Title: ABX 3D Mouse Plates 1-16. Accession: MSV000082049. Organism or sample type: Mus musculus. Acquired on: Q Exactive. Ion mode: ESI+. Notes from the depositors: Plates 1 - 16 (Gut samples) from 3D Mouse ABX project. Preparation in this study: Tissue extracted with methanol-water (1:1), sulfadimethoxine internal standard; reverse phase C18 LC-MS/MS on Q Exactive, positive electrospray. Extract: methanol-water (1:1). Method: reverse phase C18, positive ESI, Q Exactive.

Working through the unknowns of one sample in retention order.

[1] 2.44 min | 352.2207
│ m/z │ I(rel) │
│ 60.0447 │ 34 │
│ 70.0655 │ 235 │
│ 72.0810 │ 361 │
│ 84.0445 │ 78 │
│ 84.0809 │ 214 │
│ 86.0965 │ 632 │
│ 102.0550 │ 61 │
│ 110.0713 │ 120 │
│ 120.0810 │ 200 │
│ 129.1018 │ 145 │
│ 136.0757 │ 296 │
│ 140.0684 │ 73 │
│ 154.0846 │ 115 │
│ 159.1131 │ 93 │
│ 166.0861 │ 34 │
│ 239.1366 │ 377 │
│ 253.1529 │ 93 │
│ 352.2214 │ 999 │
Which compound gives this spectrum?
C16H31N3NaO4+; most likely C16H31N3O4 as [M+Na]+. No structure assigned. Estimated probability 0.74.
Candidates for C16H31N3O4 [M+Na]+, with the chance of each: 0.10 Val-Val-Ile, CCC(C)C(NC(=O)C(NC(=O)C(N)C(C)C)C(C)C)C(=O)O | 0.03 Val-Val-Leu, CC(C)CC(NC(=O)C(NC(=O)C(N)C(C)C)C(C)C)C(=O)O | 0.87 not listed
Peaks: 60.0447: C2H6NO+ | 70.0655: C4H8N+ | 72.0810: C4H10N+ | 84.0445: C4H6NO+ | 84.0809: C5H10N+ | 86.0965: C5H12N+ | 102.0550: C4H8NO2+ | 110.0713: C5H8N3+ | 120.0810: C8H10N+ | 129.1018: C6H13N2O+ | 136.0757: C8H10NO+ | 140.0684: C5H11NNaO2+ | 154.0846: C6H13NNaO2+ | 159.1131: C7H15N2O2+ | 166.0861: C9H12NO2+ | 239.1366: C10H20N2NaO3+ | 253.1529: C11H22N2NaO3+ (C5H9NO lost) | 352.2214: C16H31N3NaO4+ (precursor)

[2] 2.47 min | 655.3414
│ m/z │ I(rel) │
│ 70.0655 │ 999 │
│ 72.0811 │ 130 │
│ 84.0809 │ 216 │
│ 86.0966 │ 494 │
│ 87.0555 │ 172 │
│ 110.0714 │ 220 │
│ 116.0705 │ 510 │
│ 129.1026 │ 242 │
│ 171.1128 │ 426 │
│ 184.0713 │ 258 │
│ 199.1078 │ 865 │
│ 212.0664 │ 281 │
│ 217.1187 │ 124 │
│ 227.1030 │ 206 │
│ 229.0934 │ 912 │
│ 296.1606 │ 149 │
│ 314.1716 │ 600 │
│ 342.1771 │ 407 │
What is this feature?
C28H47N8O10+; most likely C28H46N8O10 as [M+H]+. No structure assigned. Estimated probability 0.75.
Peaks: 70.0655: C4H8N+ | 72.0811: C4H10N+ | 84.0809: C5H10N+ | 86.0966: C5H12N+ | 87.0555: C3H7N2O+ | 110.0714: C5H8N3+ | 116.0705: C5H10NO2+ | 129.1026: C6H13N2O+ | 171.1128: C8H15N2O2+ | 184.0713: C7H10N3O3+ | 199.1078: C9H15N2O3+ | 212.0664: C8H10N3O4+ | 217.1187: C9H17N2O4+ | 227.1030: C10H15N2O4+ | 229.0934: C8H13N4O4+ | 296.1606: C14H22N3O4+

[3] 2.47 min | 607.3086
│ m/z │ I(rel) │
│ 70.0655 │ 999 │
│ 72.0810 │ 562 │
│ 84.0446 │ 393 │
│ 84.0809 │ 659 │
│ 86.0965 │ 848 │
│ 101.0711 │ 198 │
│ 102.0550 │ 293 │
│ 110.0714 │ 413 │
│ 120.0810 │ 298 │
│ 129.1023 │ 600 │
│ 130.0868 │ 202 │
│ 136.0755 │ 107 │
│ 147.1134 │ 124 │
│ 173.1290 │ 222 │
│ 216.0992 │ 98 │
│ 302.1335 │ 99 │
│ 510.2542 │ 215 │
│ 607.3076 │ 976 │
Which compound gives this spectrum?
C28H43N6O9+; most likely C28H42N6O9 as [M+H]+. No structure assigned. A better scan would help confirm this. Estimated probability 0.83.
Peaks: 70.0655: C4H8N+ | 72.0810: C4H10N+ | 84.0446: C4H6NO+ | 84.0809: C5H10N+ | 86.0965: C5H12N+ | 101.0711: C4H9N2O+ | 102.0550: C4H8NO2+ | 110.0714: C5H8N3+ | 120.0810: C8H10N+ | 129.1023: C6H13N2O+ | 130.0868: C6H12NO2+ | 136.0755: C8H10NO+ | 147.1134: C6H15N2O2+ | 173.1290: C8H17N2O2+ | 510.2542: C23H36N5O8+ (C5H7NO lost) | 607.3076: C28H43N6O9+ (precursor)

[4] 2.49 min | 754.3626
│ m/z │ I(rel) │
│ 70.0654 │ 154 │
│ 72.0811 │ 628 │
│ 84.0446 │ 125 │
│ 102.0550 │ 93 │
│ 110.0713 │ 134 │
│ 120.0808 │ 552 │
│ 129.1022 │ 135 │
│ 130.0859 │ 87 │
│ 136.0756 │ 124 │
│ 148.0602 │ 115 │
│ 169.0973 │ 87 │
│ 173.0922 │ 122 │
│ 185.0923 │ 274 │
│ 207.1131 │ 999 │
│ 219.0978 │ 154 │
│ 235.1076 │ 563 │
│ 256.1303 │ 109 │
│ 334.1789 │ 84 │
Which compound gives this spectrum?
Tentative composition C33H52N7O13+. Estimated probability 0.88.
Peaks: 70.0654: C4H8N+ | 72.0811: C4H10N+ | 84.0446: C4H6NO+ | 102.0550: C4H8NO2+ | 110.0713: C5H8N3+ | 120.0808: C8H10N+ | 129.1022: C6H13N2O+ | 130.0859: C6H12NO2+ | 136.0756: C8H10NO+ | 148.0602: C5H10NO4+ | 169.0973: C8H13N2O2+ | 173.0922: C7H13N2O3+ | 185.0923: C8H13N2O3+ | 207.1131: C11H15N2O2+ | 219.0978: C8H15N2O5+ | 235.1076: C12H15N2O3+

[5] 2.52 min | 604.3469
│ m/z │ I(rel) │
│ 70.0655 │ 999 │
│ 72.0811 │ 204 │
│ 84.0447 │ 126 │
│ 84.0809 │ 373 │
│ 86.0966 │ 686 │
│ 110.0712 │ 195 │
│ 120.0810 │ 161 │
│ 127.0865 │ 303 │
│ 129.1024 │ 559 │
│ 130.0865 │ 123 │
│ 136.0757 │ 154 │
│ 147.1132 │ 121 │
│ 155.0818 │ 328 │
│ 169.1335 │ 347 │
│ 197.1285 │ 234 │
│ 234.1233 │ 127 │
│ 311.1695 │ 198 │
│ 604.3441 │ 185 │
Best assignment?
C29H46N7O7+; most likely C29H45N7O7 as [M+H]+. No structure assigned. Estimated probability 0.90.
Candidates for C29H45N7O7 [M+H]+, with the chance of each: 0.19 CC(C)C(NC(=O)C1CCCN1)C(=O)NC(CC(N)=O)C(=O)NC(Cc1ccccc1)C(=O)NC(CCCCN)C(=O)O (in silico) | 0.81 not listed
Peaks: 70.0655: C4H8N+ | 72.0811: C4H10N+ | 84.0447: C4H6NO+ | 84.0809: C5H10N+ | 86.0966: C5H12N+ | 110.0712: C5H8N3+ | 120.0810: C8H10N+ | 127.0865: C6H11N2O+ | 129.1024: C6H13N2O+ | 130.0865: C6H12NO2+ | 136.0757: C8H10NO+ | 147.1132: C6H15N2O2+ | 155.0818: C7H11N2O2+ | 169.1335: C9H17N2O+ | 197.1285: C10H17N2O2+ | 234.1233: C12H16N3O2+ | 604.3441: C29H46N7O7+ (precursor)

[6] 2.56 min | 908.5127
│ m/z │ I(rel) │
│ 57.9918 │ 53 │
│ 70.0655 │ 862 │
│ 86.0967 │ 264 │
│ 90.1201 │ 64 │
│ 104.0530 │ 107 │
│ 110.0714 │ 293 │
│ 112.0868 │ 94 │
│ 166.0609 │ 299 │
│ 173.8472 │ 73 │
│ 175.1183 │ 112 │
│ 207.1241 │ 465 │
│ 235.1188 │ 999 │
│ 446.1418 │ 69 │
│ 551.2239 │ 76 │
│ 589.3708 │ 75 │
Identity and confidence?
By mass alone: 112.0868 C5H10N3+, 110.0714 C5H8N3+, 86.0967 C5H12N+, 70.0655 C4H8N+. No confident formula. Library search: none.

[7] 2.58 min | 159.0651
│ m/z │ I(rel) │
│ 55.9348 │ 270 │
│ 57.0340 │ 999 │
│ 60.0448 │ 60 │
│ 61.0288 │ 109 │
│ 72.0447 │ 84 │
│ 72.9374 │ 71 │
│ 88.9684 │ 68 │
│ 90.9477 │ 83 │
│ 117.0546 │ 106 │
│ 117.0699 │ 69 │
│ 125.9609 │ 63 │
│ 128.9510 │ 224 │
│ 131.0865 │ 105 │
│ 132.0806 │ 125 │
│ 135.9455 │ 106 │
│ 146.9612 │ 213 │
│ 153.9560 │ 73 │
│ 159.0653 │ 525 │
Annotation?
C7H11O4+; most likely C7H10O4 as [M+H]+. No structure assigned. Estimated probability 0.73.
Candidates, with the chance of each: 0.19 Glyceryl diacetate, CC(=O)OCC(CO)OC(C)=O as [M+H-H2O]+ | 0.11 (3-acetyloxy-2-hydroxypropyl) acetate, CC(=O)OCC(O)COC(C)=O as [M+H-H2O]+ | 0.07 2-acetyloxyprop-1-enyl acetate, CC(=O)OC=C(C)OC(C)=O as [M+H]+ | 0.05 [(E)-3-acetyloxyprop-2-enyl] acetate, CC(=O)OC=CCOC(C)=O as [M+H]+ | 0.58 not listed
Peaks: 57.0340: C3H5O+ | 61.0288: C2H5O2+ (C5H6O2 lost) | 117.0546: C5H9O3+ (C2H2O lost) | 159.0653: C7H11O4+ (precursor)

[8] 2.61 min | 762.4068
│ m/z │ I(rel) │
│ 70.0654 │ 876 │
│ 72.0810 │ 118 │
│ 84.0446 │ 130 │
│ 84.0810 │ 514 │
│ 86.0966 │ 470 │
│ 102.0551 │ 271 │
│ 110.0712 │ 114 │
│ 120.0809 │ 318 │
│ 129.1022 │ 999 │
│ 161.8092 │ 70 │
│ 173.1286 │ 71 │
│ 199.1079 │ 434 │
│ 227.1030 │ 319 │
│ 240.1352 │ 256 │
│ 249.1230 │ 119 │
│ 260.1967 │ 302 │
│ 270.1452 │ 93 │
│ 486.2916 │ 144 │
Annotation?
By mass alone: 173.1286 C8H17N2O2+, 129.1022 C6H13N2O+, 120.0809 C8H10N+, 110.0712 C5H8N3+, 102.0551 C4H8NO2+, 86.0966 C5H12N+, 84.0810 C5H10N+, 84.0446 C4H6NO+, 72.0810 C4H10N+, 70.0654 C4H8N+. No confident formula. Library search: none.

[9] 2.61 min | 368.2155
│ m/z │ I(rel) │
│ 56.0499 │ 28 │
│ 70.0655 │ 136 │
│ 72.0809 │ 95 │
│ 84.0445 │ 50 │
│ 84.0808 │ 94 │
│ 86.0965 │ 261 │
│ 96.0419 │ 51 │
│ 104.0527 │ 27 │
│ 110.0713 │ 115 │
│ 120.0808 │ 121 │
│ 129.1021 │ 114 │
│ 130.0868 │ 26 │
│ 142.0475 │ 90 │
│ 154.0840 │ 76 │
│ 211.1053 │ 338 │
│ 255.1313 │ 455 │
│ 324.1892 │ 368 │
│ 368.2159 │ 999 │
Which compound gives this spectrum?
C16H31N3NaO5+; most likely C16H31N3O5 as [M+Na]+. No structure assigned. Estimated probability 0.89.
Peaks: 56.0499: C3H6N+ | 70.0655: C4H8N+ | 72.0809: C4H10N+ | 84.0445: C4H6NO+ | 84.0808: C5H10N+ | 86.0965: C5H12N+ | 96.0419: C3H7NNaO+ | 110.0713: C5H8N3+ | 120.0808: C8H10N+ | 129.1021: C6H13N2O+ | 130.0868: C6H12NO2+ | 142.0475: C4H9NNaO3+ | 154.0840: C6H13NNaO2+ | 211.1053: C8H16N2NaO3+ | 255.1313: C10H20N2NaO4+ | 324.1892: C14H27N3NaO4+ (C2H4O lost) | 368.2159: C16H31N3NaO5+ (precursor)

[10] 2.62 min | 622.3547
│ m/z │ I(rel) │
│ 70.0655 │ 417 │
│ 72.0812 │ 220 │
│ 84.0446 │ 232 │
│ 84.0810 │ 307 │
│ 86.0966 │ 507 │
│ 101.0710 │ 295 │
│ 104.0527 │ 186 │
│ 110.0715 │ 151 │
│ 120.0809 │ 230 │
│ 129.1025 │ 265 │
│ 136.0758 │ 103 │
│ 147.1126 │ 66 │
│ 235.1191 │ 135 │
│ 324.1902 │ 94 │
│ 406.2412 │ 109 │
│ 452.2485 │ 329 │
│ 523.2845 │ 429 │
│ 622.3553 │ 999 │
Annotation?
By mass alone: 147.1126 C6H15N2O2+, 136.0758 C8H10NO+, 129.1025 C6H13N2O+, 120.0809 C8H10N+, 110.0715 C5H8N3+, 101.0710 C4H9N2O+, 86.0966 C5H12N+, 84.0810 C5H10N+, 84.0446 C4H6NO+, 72.0812 C4H10N+, 70.0655 C4H8N+. Ranked ion formulas (unconfirmed): C28H52N3O12+ 0.26. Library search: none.

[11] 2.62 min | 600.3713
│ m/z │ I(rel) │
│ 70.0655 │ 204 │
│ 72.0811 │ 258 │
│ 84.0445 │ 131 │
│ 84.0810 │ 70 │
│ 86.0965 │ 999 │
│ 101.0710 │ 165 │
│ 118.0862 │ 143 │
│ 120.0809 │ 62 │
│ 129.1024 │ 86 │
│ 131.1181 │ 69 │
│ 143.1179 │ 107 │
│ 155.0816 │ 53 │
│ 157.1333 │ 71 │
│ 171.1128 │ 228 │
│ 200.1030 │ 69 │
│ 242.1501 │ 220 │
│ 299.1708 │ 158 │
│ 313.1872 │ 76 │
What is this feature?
C27H50N7O8+; most likely C27H49N7O8 as [M+H]+. No structure assigned. Estimated probability 0.74.
Peaks: 70.0655: C4H8N+ | 72.0811: C4H10N+ | 84.0445: C4H6NO+ | 84.0810: C5H10N+ | 86.0965: C5H12N+ | 101.0710: C4H9N2O+ | 118.0862: C5H12NO2+ | 120.0809: C8H10N+ | 129.1024: C6H13N2O+ | 131.1181: C6H15N2O+ | 143.1179: C7H15N2O+ | 155.0816: C7H11N2O2+ | 157.1333: C8H17N2O+ | 171.1128: C8H15N2O2+ | 200.1030: C8H14N3O3+ | 242.1501: C11H20N3O3+

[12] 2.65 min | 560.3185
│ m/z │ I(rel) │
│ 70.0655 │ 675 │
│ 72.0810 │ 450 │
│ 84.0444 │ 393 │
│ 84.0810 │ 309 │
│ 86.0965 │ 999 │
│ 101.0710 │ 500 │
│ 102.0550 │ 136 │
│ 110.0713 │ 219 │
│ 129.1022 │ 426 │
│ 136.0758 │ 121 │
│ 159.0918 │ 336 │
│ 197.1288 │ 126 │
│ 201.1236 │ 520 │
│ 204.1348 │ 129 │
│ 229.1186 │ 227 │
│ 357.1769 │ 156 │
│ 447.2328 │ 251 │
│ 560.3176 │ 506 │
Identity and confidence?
Tentative composition C25H43N7NaO6+. Another ion of the same compound would help confirm this. Estimated probability 0.68.
Peaks: 70.0655: C4H8N+ | 72.0810: C4H10N+ | 84.0444: C4H6NO+ | 84.0810: C5H10N+ | 86.0965: C5H12N+ | 101.0710: C4H9N2O+ | 102.0550: C4H8NO2+ | 110.0713: C5H8N3+ | 129.1022: C6H13N2O+ | 136.0758: C8H10NO+ | 159.0918: C10H11N2+ | 197.1288: C10H17N2O2+ | 201.1236: C9H17N2O3+ | 204.1348: C8H18N3O3+ | 229.1186: C10H17N2O4+ | 357.1769: C15H25N4O6+ | 447.2328: C19H32N6NaO5+ | 560.3176: C25H43N7NaO6+ (precursor)

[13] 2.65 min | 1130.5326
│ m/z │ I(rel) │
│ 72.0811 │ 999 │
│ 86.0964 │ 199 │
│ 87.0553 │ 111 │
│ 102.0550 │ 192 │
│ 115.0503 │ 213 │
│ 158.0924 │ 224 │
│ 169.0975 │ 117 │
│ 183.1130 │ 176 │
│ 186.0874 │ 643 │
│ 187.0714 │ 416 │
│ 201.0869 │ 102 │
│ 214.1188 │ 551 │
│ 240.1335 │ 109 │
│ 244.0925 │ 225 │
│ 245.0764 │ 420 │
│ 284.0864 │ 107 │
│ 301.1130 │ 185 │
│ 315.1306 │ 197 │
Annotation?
By mass alone: 169.0975 C8H13N2O2+, 158.0924 C6H12N3O2+, 115.0503 C4H7N2O2+, 102.0550 C4H8NO2+, 87.0553 C3H7N2O+, 86.0964 C5H12N+, 72.0811 C4H10N+. No confident formula. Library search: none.

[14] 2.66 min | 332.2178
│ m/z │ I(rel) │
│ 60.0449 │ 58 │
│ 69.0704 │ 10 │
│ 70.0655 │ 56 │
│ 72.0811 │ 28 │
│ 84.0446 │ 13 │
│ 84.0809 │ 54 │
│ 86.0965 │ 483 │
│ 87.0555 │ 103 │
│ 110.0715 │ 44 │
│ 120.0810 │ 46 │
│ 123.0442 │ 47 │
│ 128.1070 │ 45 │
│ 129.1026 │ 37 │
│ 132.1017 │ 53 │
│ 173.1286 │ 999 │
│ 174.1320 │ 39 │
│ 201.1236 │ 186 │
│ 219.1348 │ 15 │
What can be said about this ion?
Tentatively Ser-Ile-Leu, CCC(C)C(NC(=O)C(N)CO)C(=O)NC(CC(C)C)C(=O)O or a related isomer (C15H29N3O5, [M+H]+). Likely class: Carboxylic acids and derivatives. Estimated probability 0.51.
Candidates for C15H29N3O5 [M+H]+, with the chance of each: 0.16 Ser-Ile-Ile, CCC(C)C(NC(=O)C(NC(=O)C(N)CO)C(C)CC)C(=O)O | 0.10 Ser-Ile-Leu, CCC(C)C(NC(=O)C(N)CO)C(=O)NC(CC(C)C)C(=O)O | 0.04 Ser-Leu-Leu, CC(C)CC(NC(=O)C(CC(C)C)NC(=O)C(N)CO)C(=O)O | 0.04 Ser-Leu-Ile, CCC(C)C(NC(=O)C(CC(C)C)NC(=O)C(N)CO)C(=O)O | 0.66 not listed
Peaks: 60.0449: C2H6NO+ | 70.0655: C4H8N+ | 84.0809: C5H10N+ | 86.0965: C5H12N+ | 87.0555: C3H7N2O+ | 110.0715: C5H8N3+ | 120.0810: C8H10N+ | 123.0442: C7H7O2+ | 128.1070: C7H14NO+ | 132.1017: C6H14NO2+ | 173.1286: C8H17N2O2+ | 201.1236: C9H17N2O3+

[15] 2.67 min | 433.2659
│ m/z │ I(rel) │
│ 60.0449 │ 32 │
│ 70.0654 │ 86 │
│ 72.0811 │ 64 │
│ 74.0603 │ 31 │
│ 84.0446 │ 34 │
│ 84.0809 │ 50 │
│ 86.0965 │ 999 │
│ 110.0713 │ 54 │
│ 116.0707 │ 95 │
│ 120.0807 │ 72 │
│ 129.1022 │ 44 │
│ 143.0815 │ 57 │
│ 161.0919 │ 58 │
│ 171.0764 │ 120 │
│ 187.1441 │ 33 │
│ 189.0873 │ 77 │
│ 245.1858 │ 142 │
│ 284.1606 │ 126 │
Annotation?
Tentative composition C19H37N4O7+. Estimated probability 0.69.
Peaks: 70.0654: C4H8N+ | 72.0811: C4H10N+ | 84.0809: C5H10N+ | 86.0965: C5H12N+ | 110.0713: C5H8N3+ | 116.0707: C5H10NO2+ | 120.0807: C8H10N+ | 129.1022: C6H13N2O+ | 143.0815: C6H11N2O2+ | 161.0919: C6H13N2O3+ | 171.0764: C7H11N2O3+ | 189.0873: C7H13N2O4+ | 245.1858: C12H25N2O3+ | 284.1606: C13H22N3O4+
